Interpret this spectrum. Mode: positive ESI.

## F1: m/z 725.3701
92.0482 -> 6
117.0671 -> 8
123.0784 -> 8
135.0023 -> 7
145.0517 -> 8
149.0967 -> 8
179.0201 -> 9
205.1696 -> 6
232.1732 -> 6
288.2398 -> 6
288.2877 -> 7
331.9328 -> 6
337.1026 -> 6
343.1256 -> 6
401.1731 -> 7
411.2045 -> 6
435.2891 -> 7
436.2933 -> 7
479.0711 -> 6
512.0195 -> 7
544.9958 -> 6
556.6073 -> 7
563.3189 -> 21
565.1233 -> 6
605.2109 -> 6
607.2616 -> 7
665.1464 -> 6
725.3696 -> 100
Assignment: Losses from the precursor: C6H10O5 to 563.3189. Low-mass fragments fit 149.0967 C10H13O+. Formula: undetermined. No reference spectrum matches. Retention time: 5.9 min.

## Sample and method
Species named by the depositors: Porites
Acquired on: maXis
Method: maXis QTOF
Dataset: Coral Interface Metabolomics
Tags: Coral
MassIVE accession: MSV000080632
